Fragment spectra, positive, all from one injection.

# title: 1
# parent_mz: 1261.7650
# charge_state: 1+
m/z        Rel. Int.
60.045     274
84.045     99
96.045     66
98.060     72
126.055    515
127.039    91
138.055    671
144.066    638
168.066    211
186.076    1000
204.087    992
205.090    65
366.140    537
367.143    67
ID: Fragments with one fitting formula: 168.066 C8H10NO3+, 144.066 C6H10NO3+, 138.055 C7H8NO2+, 127.039 C6H7O3+, 126.055 C6H8NO2+, 98.060 C5H8NO+, 96.045 C5H6NO+, 84.045 C4H6NO+, 60.045 C2H6NO+. RT 6.8 min.

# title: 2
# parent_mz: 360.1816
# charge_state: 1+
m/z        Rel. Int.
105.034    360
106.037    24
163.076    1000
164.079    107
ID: Tentatively Di(propylene glycol) dibenzoate, CC(COCC(C)OC(=O)c1ccccc1)OC(=O)c1ccccc1 (C20H22O5, [M+NH4]+). Confidence 0.63. RT 6.8 min.
Possible structures for C20H22O5 [M+NH4]+ (probability): 63% Di(propylene glycol) dibenzoate, CC(COCC(C)OC(=O)c1ccccc1)OC(=O)c1ccccc1 | 14% 2-(2-benzoyloxypropoxy)propyl benzoate, CC(COC(=O)c1ccccc1)OCC(C)OC(=O)c1ccccc1 | 6% 2-(1-benzoyloxypropan-2-yloxy)propyl benzoate, CC(COC(=O)c1ccccc1)OC(C)COC(=O)c1ccccc1 | 4% 3-(3-benzoyloxypropoxy)propyl benzoate, O=C(OCCCOCCCOC(=O)c1ccccc1)c1ccccc1 | 13% other
Annotated peaks: 105.034: C7H5O+ | 163.076: C10H11O2+

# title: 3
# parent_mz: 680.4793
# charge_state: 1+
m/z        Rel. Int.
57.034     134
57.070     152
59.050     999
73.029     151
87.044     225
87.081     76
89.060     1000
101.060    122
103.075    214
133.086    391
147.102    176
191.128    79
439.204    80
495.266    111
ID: Best ion formula, uncertain: C42H67NO4P+. This scan alone may not settle the call. RT 6.9 min.

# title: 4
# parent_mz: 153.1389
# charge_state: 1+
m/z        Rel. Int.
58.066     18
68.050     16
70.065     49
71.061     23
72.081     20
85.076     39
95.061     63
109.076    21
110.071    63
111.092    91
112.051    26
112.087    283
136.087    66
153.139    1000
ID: Composition C9H17N2+; not identified further. RT 6.9 min.

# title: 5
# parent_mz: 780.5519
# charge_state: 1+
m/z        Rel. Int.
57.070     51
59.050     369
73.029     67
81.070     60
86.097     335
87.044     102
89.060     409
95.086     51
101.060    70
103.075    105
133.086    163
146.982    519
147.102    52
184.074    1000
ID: Composition C42H80NNaO8P+; not identified further. Likely class: Glycerophospholipids. This scan alone may not settle the call. Confidence 0.94. RT 6.9 min.
Annotated peaks: 57.070: C4H9+ | 59.050: C3H7O+ | 73.029: C3H5O2+ | 81.070: C6H9+ | 86.097: C5H12N+ | 87.044: C4H7O2+ | 95.086: C7H11+ | 101.060: C5H9O2+ | 103.075: C5H11O2+ | 146.982: C2H5NaO4P+ | 147.102: C7H15O3+

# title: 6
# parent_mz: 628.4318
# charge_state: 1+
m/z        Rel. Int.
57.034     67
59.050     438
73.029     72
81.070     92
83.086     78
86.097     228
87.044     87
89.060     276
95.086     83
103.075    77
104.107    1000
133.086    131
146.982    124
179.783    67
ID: C32H64NNaO7P+; most likely C32H64NO7P as [M+Na]+. No structure assigned. Likely class: Glycerophospholipids. Confidence 0.92. RT 6.9 min.
Annotated peaks: 57.034: C3H5O+ | 59.050: C3H7O+ | 73.029: C3H5O2+ | 81.070: C6H9+ | 83.086: C6H11+ | 86.097: C5H12N+ | 87.044: C4H7O2+ | 95.086: C7H11+ | 103.075: C5H11O2+ | 104.107: C5H14NO+ | 146.982: C2H5NaO4P+

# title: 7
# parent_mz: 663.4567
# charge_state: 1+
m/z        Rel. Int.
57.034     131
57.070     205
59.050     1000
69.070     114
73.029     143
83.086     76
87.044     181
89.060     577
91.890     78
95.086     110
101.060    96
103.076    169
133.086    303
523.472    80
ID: Likely Tris(2,4-di-tert-butylphenyl)phosphate, CC(C)(C)c1ccc(OP(=O)(Oc2ccc(C(C)(C)C)cc2C(C)(C)C)Oc2ccc(C(C)(C)C)cc2C(C)(C)C)c(C(C)(C)C)c1 (C42H63O4P, [M+H]+). This scan alone may not settle the call. Confidence 0.72. RT 6.9 min.
Possible structures for C42H63O4P [M+H]+ (probability): 72% Tris(2,4-di-tert-butylphenyl)phosphate, CC(C)(C)c1ccc(OP(=O)(Oc2ccc(C(C)(C)C)cc2C(C)(C)C)Oc2ccc(C(C)(C)C)cc2C(C)(C)C)c(C(C)(C)C)c1 | 28% other
Annotated peaks: 57.034: C3H5O+ | 57.070: C4H9+ (*C(C)(C)C) | 59.050: C3H7O+ | 69.070: C5H9+ | 83.086: C6H11+ | 95.086: C7H11+

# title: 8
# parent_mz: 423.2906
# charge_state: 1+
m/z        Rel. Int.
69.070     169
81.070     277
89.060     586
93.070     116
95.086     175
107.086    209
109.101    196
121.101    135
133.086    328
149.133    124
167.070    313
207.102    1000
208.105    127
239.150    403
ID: Fragments with one fitting formula: 149.133 C11H17+, 133.086 C6H13O3+, 121.101 C9H13+, 109.101 C8H13+, 107.086 C8H11+, 95.086 C7H11+, 93.070 C7H9+, 89.060 C4H9O2+, 81.070 C6H9+, 69.070 C5H9+. Often a marker: 133.086 (polyethylene glycol unit), 89.060 (polyethylene glycol unit); isomers are possible. RT 6.9 min.

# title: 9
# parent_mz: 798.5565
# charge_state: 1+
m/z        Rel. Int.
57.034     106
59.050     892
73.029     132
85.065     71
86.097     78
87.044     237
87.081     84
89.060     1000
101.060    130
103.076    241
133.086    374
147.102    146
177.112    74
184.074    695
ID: Fragments with one fitting formula: 147.102 C7H15O3+, 133.086 C6H13O3+, 103.076 C5H11O2+, 101.060 C5H9O2+, 89.060 C4H9O2+, 87.081 C5H11O+, 87.044 C4H7O2+, 86.097 C5H12N+, 85.065 C5H9O+, 73.029 C3H5O2+, 59.050 C3H7O+, 57.034 C3H5O+. Often a marker: 133.086 (polyethylene glycol unit), 89.060 (polyethylene glycol unit); isomers are possible. RT 6.9 min.

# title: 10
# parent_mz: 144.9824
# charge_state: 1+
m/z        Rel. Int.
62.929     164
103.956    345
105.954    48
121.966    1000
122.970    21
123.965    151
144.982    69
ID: Reads as inorganic or metal-containing ion. Confidence 0.80. RT 6.9 min.

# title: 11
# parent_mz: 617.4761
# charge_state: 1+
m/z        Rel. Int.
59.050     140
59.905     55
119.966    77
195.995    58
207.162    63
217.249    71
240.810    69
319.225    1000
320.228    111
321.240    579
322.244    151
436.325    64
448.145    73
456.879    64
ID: C36H66NaO6+; most likely C36H66O6 as [M+Na]+. No structure assigned. Confidence 0.75. RT 6.9 min.
Annotated peaks: 59.050: C3H7O+ | 319.225: C18H32NaO3+ | 321.240: C18H34NaO3+

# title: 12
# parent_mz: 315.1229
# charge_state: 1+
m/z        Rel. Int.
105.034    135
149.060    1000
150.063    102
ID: Likely Diethylene glycol dibenzoate, O=C(OCCOCCOC(=O)c1ccccc1)c1ccccc1 (C18H18O5, [M+H]+). Confidence 0.84. RT 7.0 min.
Possible structures for C18H18O5 [M+H]+ (probability): 84% Diethylene glycol dibenzoate, O=C(OCCOCCOC(=O)c1ccccc1)c1ccccc1 | 16% other
Annotated peaks: 105.034: C7H5O+ benzoyl | 149.060: C9H9O2+ (*CCOC(=O)c1ccccc1)

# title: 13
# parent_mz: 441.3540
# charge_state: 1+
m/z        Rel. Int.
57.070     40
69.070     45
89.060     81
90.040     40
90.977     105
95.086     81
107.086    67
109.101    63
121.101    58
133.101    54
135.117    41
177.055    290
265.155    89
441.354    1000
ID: Best ion formula, uncertain: C24H50NaO5+. This ion alone may not settle the call. RT 7.0 min.

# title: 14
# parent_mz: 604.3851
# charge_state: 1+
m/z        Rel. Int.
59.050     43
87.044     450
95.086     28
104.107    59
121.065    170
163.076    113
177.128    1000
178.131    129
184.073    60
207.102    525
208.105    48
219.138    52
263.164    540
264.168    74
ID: Likely Cc1cc(CCC(=O)OCCOCCOCCOC(=O)CCc2cc(C)c(O)c(C(C)(C)C)c2)cc(C(C)(C)C)c1O (C34H50O8, [M+NH4]+). Confidence 0.85. RT 7.0 min.
Possible structures for C34H50O8 [M+NH4]+ (probability): 85% Cc1cc(CCC(=O)OCCOCCOCCOC(=O)CCc2cc(C)c(O)c(C(C)(C)C)c2)cc(C(C)(C)C)c1O | 15% other
Annotated peaks: 59.050: C3H7O+ | 87.044: C4H7O2+ | 121.065: C8H9O+ | 163.076: C10H11O2+ | 177.128: C12H17O+ (*Cc1cc(C)c(O)c(C(C)(C)C)c1) | 207.102: C12H15O3+ | 219.138: C14H19O2+ (*C(=O)CCc1cc(C)c(O)c(C(C)(C)C)c1) | 263.164: C16H23O3+ (*CCOC(=O)CCc1cc(C)c(O)c(C(C)(C)C)c1)

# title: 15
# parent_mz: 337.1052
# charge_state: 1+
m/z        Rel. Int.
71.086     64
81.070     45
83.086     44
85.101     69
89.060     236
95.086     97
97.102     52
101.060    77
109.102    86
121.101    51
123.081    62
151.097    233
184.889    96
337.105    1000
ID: Likely Diethylene glycol dibenzoate, O=C(OCCOCCOC(=O)c1ccccc1)c1ccccc1 (C18H18O5, [M+Na]+). This ion alone may not settle the call. Confidence 0.79. RT 7.0 min.
Annotated peaks: 71.086: C5H11+ | 81.070: C6H9+ | 83.086: C6H11+ | 85.101: C6H13+ | 95.086: C7H11+ | 97.102: C7H13+ | 101.060: C5H9O2+ | 109.102: C8H13+ | 121.101: C9H13+ | 123.081: C8H11O+ | 337.105: C18H18NaO5+ (precursor)

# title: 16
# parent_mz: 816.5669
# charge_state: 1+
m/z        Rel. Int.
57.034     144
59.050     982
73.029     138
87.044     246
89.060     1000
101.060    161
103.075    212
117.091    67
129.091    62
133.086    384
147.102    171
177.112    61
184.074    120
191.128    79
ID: Fragments with one fitting formula: 147.102 C7H15O3+, 133.086 C6H13O3+, 129.091 C7H13O2+, 117.091 C6H13O2+, 103.075 C5H11O2+, 101.060 C5H9O2+, 89.060 C4H9O2+, 87.044 C4H7O2+, 73.029 C3H5O2+, 59.050 C3H7O+, 57.034 C3H5O+. Often a marker: 133.086 (polyethylene glycol unit), 89.060 (polyethylene glycol unit); isomers are possible. RT 7.0 min.

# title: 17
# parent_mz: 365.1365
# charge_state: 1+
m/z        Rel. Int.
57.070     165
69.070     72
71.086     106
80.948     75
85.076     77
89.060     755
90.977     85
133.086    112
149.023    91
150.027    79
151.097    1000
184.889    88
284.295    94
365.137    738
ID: [M+Na]+ of C20H22O5; probably Di(propylene glycol) dibenzoate, CC(COCC(C)OC(=O)c1ccccc1)OC(=O)c1ccccc1 or a near isomer. Likely class: Benzene and substituted derivatives. This ion alone may not settle the call. Confidence 0.74. RT 7.0 min.
Annotated peaks: 57.070: C4H9+ | 69.070: C5H9+ | 71.086: C5H11+ | 149.023: C8H5O3+ | 151.097: C6H15O4+ | 365.137: C20H22NaO5+ (precursor)

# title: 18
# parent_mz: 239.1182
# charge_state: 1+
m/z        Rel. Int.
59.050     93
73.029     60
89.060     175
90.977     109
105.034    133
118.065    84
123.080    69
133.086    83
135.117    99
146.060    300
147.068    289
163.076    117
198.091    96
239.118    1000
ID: Best ion formula, uncertain: C15H15N2O+. This scan alone may not settle the call. Confidence 0.83. RT 7.0 min.
Annotated peaks: 59.050: C3H7O+ | 105.034: C7H5O+ | 118.065: C8H8N+ | 123.080: C8H11O+ | 146.060: C9H8NO+ (C6H7N lost) | 147.068: C9H9NO+• | 198.091: C13H12NO+ (C2H3N lost) | 239.118: C15H15N2O+ (precursor)

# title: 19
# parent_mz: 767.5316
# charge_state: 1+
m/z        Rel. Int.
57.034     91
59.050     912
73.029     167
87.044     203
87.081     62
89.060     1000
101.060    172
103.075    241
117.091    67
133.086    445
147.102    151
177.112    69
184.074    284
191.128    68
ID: Fragments with one fitting formula: 147.102 C7H15O3+, 133.086 C6H13O3+, 117.091 C6H13O2+, 103.075 C5H11O2+, 101.060 C5H9O2+, 89.060 C4H9O2+, 87.081 C5H11O+, 87.044 C4H7O2+, 73.029 C3H5O2+, 59.050 C3H7O+, 57.034 C3H5O+. Often a marker: 133.086 (polyethylene glycol unit), 89.060 (polyethylene glycol unit); isomers are possible. RT 7.0 min.

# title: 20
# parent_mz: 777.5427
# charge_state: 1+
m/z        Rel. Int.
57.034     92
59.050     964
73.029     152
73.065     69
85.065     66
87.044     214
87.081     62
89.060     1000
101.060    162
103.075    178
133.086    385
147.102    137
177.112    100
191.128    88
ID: Best ion formula, uncertain: C43H79NaO8P+. This ion alone may not settle the call. Confidence 0.65. RT 7.0 min.
Annotated peaks: 57.034: C3H5O+ | 59.050: C3H7O+ | 73.029: C3H5O2+ | 73.065: C4H9O+ | 85.065: C5H9O+ | 87.044: C4H7O2+ | 87.081: C5H11O+ | 101.060: C5H9O2+ | 103.075: C5H11O2+ | 147.102: C7H15O3+ | 191.128: C9H19O4+

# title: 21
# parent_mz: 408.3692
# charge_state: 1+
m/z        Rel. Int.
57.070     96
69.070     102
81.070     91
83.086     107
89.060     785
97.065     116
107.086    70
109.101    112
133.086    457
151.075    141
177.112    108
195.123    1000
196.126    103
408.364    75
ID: Tentatively 2-[2-[2-(2-tetradecoxyethoxy)ethoxy]ethoxy]ethanol, CCCCCCCCCCCCCCOCCOCCOCCOCCO or a related isomer (C22H46O5, [M+NH4]+). Likely class: Organooxygen compounds. Confidence 0.58. RT 7.0 min.
Possible structures for C22H46O5 [M+NH4]+ (probability): 58% 2-[2-[2-(2-tetradecoxyethoxy)ethoxy]ethoxy]ethanol, CCCCCCCCCCCCCCOCCOCCOCCOCCO | 42% other
Annotated peaks: 57.070: C4H9+ | 69.070: C5H9+ | 81.070: C6H9+ | 83.086: C6H11+ | 97.065: C6H9O+ | 107.086: C8H11+ | 109.101: C8H13+ | 195.123: C8H19O5+

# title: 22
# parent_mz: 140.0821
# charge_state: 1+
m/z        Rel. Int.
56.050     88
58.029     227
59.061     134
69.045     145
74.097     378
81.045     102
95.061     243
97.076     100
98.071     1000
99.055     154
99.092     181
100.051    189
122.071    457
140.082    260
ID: C6H10N3O+; most likely C6H9N3O as [M+H]+. No structure assigned. Confidence 0.90. RT 7.1 min.
Annotated peaks: 56.050: C3H6N+ (C3H4N2O lost) | 58.029: C2H4NO+ (C4H6N2 lost) | 59.061: C2H7N2+ (C4H3NO lost) | 69.045: C3H5N2+ (C3H5NO lost) | 81.045: C4H5N2+ (C2H5NO lost) | 95.061: C5H7N2+ (CH3NO lost) | 97.076: C5H9N2+ (HNCO lost) | 98.071: C4H8N3+ (C2H2O lost) | 99.055: C4H7N2O+ (C2H3N lost) | 100.051: C3H6N3O+ (C3H4 lost) | 122.071: C6H8N3+ (H2O lost) | 140.082: C6H10N3O+ (precursor)

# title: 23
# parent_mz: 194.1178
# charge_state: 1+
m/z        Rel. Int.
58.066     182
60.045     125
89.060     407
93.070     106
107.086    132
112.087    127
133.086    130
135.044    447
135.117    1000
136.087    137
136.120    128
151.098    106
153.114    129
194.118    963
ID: Best ion formula, uncertain: C11H16NO2+. This scan alone may not settle the call. Confidence 0.78. RT 7.1 min.
Possible structures (probability): 24% (3-carboxyphenyl)methyl-trimethylazanium, C[N+](C)(C)Cc1cccc(C(=O)O)c1 as [M]+ | 13% (4-carboxyphenyl)methyl-trimethylazanium, C[N+](C)(C)Cc1ccc(C(=O)O)cc1 as [M]+ | 5% 1,3-Benzodioxolylbutanamine, CCC(N)Cc1ccc2c(c1)OCO2 as [M+H]+ | 58% other
Annotated peaks: 58.066: C3H8N+ | 60.045: C2H6NO+ | 93.070: C7H9+ | 107.086: C8H11+ (C3H5NO2 lost) | 135.044: C8H7O2+ (C3H9N lost) | 135.117: C10H15+ (CHNO2 lost) | 194.118: C11H16NO2+ (precursor)

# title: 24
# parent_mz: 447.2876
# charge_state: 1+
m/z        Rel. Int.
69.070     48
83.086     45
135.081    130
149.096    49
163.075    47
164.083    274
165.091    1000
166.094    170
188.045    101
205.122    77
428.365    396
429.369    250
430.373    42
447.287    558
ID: C28H40NaO3+; most likely C28H40O3 as [M+Na]+. No structure assigned. This ion alone may not settle the call. Confidence 0.79. RT 7.2 min.
Annotated peaks: 69.070: C5H9+ | 83.086: C6H11+ | 135.081: C9H11O+ | 149.096: C10H13O+ | 163.075: C10H11O2+ | 164.083: C10H12O2+• | 165.091: C10H13O2+ | 188.045: C9H9NaO3+• | 205.122: C13H17O2+ | 447.287: C28H40NaO3+ (precursor)

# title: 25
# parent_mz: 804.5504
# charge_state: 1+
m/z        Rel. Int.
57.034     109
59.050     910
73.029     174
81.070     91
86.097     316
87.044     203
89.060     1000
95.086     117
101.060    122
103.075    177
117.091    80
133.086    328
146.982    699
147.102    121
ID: Best ion formula, uncertain: C44H80NNaO8P+. Confidence 0.88. RT 7.2 min.
Annotated peaks: 57.034: C3H5O+ | 59.050: C3H7O+ | 73.029: C3H5O2+ | 81.070: C6H9+ | 86.097: C5H12N+ | 87.044: C4H7O2+ | 95.086: C7H11+ | 101.060: C5H9O2+ | 103.075: C5H11O2+ | 117.091: C6H13O2+ | 146.982: C2H5NaO4P+ | 147.102: C7H15O3+

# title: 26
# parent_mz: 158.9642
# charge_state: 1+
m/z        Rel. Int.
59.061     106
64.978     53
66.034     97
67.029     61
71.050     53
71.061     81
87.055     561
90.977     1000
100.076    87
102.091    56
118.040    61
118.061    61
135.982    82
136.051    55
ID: No confident match or formula. RT 7.2 min.

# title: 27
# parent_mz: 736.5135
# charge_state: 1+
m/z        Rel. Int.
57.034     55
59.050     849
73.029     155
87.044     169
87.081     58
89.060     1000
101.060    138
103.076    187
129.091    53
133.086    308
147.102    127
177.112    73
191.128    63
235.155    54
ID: Candidate ion formulas, none certain: C38H75NO10P+, score 0.79. If right, neutral C38H74NO10P, [M+H]+. If C38H75NO10P+: main product ions: 235.155 C11H23O5+, 191.128 C9H19O4+, 147.102 C7H15O3+, 129.091 C7H13O2+, 103.076 C5H11O2+, 101.060 C5H9O2+, 87.081 C5H11O+, 87.044 C4H7O2+, 73.029 C3H5O2+, 59.050 C3H7O+, 57.034 C3H5O+. RT 7.2 min.

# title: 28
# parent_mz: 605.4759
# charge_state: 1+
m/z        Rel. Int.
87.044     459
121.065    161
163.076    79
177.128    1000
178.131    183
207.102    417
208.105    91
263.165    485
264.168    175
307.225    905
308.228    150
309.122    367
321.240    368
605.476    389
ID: Fragments with one fitting formula: 121.065 C8H9O+, 87.044 C4H7O2+. RT 7.2 min.

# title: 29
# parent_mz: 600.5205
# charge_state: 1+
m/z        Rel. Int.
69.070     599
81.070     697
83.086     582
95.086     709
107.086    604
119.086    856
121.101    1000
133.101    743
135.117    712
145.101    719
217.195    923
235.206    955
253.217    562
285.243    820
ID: C35H70NO6+; most likely C35H66O6 as [M+NH4]+. No structure assigned. This scan alone may not settle the call. Confidence 0.78. RT 7.3 min.
Annotated peaks: 69.070: C5H9+ | 81.070: C6H9+ | 83.086: C6H11+ | 95.086: C7H11+ | 107.086: C8H11+ | 119.086: C9H11+ | 121.101: C9H13+ | 133.101: C10H13+ | 135.117: C10H15+ | 145.101: C11H13+ | 217.195: C16H25+ | 235.206: C16H27O+ | 253.217: C16H29O2+ | 285.243: C17H33O3+

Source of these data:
Organism or sample type: Mus musculus
Acquired on: Q Exactive
Study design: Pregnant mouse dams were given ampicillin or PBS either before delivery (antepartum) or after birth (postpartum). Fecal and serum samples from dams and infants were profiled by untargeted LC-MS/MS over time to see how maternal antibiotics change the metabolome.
Material: feces
Method: C18 positive mode DDA Q Exactive
Study: Maternal Infant Mouse Antibiotics
